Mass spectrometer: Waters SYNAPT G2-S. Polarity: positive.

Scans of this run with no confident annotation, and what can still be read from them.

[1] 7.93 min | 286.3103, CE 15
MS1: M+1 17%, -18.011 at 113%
91.054   7
103.055   9
117.960   4
129.071   6
145.099   5
152.061   6
154.053   4
157.103   7
175.075   5
176.857   4
181.064   6
192.112   4
218.118   6
242.062   6
244.200   5
245.116   5
252.947   7
257.096   8
267.103   5
268.300   100 [C18H38N+ (H2O lost)]
269.305   13
271.225   5
What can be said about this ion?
Tentatively the lipid SPB 18:0;O (C18H39NO, [M+H]+). Estimated probability 0.52.

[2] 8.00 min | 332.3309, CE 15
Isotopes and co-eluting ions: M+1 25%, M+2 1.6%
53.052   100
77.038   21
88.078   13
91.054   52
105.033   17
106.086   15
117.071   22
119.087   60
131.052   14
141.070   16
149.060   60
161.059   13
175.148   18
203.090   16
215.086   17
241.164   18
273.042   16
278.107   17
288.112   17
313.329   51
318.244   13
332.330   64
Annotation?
Tentative composition C23H42N+. This spectrum alone may not be enough to confirm it.

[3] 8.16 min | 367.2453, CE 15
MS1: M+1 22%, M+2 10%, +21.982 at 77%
95.088   2
107.088   2
115.055   1
143.085   1
148.005   8
171.138   2
179.143   18
181.063   2
207.041   2
219.141   3
268.261   5
282.218   1
283.263   1
320.255   17
321.239   100 [C18H34NaO3+ (CH2O2 lost)]
322.244   15
323.241   2
327.193   8
328.197   2
329.207   5
338.087   2
367.246   88 [precursor]
Best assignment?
[M+Na]+ of C19H36O5; probably bempedoic acid, CC(C)(CCCCCC(O)CCCCCC(C)(C)C(=O)O)C(=O)O or a near isomer. Estimated probability 0.79.
Structure candidates for C19H36O5 [M+Na]+, most likely first: bempedoic acid, CC(C)(CCCCCC(O)CCCCCC(C)(C)C(=O)O)C(=O)O, p=0.79 | something else, p=0.21

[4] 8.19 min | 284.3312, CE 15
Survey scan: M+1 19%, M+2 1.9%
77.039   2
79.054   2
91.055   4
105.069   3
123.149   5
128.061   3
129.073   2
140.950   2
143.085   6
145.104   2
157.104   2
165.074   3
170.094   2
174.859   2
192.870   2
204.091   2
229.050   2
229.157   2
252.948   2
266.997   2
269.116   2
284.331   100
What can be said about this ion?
No confident match or formula.

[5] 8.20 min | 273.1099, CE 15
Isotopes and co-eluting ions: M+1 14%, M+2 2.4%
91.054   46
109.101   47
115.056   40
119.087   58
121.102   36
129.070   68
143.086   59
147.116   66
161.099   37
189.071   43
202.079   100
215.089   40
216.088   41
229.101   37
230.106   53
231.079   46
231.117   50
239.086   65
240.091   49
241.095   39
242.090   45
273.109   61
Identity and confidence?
Neutral losses: HNCO to 230.106. By mass alone: 129.070 C10H9+, 121.102 C9H13+, 119.087 C9H11+.

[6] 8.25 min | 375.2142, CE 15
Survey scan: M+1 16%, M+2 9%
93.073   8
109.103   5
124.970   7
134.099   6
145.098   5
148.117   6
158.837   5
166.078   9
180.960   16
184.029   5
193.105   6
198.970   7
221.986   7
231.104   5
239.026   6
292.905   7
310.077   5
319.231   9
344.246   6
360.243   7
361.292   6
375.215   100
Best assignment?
By mass alone: 109.103 C8H13+.

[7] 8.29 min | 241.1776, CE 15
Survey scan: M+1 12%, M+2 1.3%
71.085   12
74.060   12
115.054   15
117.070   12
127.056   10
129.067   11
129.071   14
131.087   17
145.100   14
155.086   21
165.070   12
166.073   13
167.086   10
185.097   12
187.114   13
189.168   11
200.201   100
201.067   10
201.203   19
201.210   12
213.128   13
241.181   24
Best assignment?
By mass alone: 71.085 C5H11+.

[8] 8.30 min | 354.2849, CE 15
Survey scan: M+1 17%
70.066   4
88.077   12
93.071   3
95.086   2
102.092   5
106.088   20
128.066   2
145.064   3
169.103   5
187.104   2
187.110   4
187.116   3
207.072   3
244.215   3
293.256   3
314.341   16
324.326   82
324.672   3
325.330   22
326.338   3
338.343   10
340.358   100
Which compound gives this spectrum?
By mass alone: 106.088 C4H12NO2+, 88.077 C4H10NO+.

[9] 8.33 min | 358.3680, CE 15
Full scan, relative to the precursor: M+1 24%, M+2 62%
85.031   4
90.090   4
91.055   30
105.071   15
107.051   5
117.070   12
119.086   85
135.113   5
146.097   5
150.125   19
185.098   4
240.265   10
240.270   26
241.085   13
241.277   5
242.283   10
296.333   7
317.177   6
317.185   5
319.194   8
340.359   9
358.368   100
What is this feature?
Tentative composition C22H48NO2+. This spectrum alone may not be enough to confirm it.

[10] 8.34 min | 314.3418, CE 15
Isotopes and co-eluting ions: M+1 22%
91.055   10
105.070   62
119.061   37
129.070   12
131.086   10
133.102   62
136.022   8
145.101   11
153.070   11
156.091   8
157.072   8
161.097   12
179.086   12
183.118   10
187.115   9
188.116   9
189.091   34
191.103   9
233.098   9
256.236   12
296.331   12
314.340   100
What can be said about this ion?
Neutral losses: H2O to 296.331. By mass alone: 105.070 C8H9+, 91.055 C7H7+. Commonly read as 91.055 (benzyl or tropylium), though other structures fit.

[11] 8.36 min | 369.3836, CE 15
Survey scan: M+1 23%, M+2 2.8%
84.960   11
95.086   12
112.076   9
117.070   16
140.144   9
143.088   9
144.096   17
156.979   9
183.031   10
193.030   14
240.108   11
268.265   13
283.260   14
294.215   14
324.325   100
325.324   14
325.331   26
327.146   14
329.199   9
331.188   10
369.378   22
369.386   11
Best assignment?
Tentative composition C23H49N2O+.

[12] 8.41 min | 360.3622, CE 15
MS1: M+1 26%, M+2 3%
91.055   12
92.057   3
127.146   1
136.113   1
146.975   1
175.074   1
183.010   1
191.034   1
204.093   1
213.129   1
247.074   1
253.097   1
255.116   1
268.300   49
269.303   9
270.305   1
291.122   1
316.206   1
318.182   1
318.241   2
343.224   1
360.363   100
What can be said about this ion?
By mass alone: 91.055 C7H7+. Commonly read as 91.055 (benzyl or tropylium), though other structures fit. Candidate ion formulas, none certain: C25H46N+ 0.41.

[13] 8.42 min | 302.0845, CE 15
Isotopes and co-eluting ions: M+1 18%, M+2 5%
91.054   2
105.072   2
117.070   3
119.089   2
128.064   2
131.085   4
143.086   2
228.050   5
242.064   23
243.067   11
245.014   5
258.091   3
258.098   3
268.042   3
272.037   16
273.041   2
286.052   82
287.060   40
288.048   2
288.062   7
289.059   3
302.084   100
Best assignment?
Neutral losses: C2H4O2 to 242.064. Candidate ion formulas, none certain: C16H16NO3S+ 0.69. The first would be C16H15NO3S as [M+H]+. Under C16H16NO3S+: assigned ions: 286.052 C15H12NO3S+, 272.037 C14H10NO3S+, 242.064 C14H12NOS+, 228.050 C13H10NOS+, 131.085 C10H11+.

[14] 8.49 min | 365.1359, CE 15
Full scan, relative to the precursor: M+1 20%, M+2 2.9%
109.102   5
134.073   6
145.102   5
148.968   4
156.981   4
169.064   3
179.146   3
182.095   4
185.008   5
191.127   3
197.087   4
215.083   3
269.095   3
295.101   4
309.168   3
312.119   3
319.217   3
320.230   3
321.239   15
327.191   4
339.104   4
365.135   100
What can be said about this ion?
By mass alone: 145.102 C11H13+, 109.102 C8H13+.

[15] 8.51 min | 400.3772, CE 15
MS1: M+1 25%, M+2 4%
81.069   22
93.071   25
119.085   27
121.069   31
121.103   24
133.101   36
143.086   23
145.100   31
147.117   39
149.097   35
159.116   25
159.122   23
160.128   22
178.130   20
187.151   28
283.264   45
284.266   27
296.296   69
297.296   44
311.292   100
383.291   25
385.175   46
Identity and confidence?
By mass alone: 143.086 C11H11+, 121.103 C9H13+, 93.071 C7H9+.

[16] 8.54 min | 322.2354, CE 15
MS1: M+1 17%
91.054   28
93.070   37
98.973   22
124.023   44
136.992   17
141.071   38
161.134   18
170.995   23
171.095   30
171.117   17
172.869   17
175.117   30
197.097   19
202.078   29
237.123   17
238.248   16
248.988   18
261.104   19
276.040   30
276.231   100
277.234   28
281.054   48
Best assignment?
Neutral losses: CH2O2 to 276.231. By mass alone: 93.070 C7H9+.

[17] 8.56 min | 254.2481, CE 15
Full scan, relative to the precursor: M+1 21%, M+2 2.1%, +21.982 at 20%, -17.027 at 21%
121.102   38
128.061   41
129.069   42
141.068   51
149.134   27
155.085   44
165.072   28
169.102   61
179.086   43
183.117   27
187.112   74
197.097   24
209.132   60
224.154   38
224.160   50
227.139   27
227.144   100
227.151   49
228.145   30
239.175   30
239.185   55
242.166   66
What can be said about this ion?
Unassigned.

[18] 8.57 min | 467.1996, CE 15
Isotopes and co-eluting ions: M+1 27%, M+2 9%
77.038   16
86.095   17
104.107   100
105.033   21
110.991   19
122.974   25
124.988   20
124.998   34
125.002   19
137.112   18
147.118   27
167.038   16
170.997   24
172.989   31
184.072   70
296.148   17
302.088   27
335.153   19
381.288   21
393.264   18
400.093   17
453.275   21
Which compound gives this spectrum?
By mass alone: 147.118 C11H15+, 104.107 C5H14NO+. Commonly read as 104.107 (choline), though other structures fit.

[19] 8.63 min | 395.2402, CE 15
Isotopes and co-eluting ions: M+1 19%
112.990   1
122.975   1
132.997   1
156.979   1
170.998   2
172.988   1
296.297   1
303.231   20
304.233   6
305.236   2
310.166   1
349.235   82 [C19H34NaO4+ (CH2O2 lost)]
350.239   20
351.235   1
351.243   2
355.175   1
357.174   1
395.240   100 [precursor]
Best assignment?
Tentative composition C20H36NaO6+. Estimated probability 0.67.

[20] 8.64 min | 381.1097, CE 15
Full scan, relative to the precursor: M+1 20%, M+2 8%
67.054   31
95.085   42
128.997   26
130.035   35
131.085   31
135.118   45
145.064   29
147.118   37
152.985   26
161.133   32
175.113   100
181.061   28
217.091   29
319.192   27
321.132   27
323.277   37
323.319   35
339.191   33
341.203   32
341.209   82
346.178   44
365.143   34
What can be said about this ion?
By mass alone: 161.133 C12H17+, 147.118 C11H15+, 135.118 C10H15+.

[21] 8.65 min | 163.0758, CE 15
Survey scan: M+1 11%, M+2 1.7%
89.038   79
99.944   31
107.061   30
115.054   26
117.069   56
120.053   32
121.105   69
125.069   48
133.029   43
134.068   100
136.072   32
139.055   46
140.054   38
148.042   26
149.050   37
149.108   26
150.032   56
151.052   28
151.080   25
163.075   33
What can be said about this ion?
Tentative composition C10H11O2+.

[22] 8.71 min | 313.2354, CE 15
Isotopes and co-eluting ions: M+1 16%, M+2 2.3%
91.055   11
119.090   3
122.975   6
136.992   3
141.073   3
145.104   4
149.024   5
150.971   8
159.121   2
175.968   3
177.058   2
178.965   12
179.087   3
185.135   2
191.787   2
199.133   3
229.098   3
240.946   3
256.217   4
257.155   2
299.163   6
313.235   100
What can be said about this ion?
By mass alone: 91.055 C7H7+. Commonly read as 91.055 (benzyl or tropylium), though other structures fit.
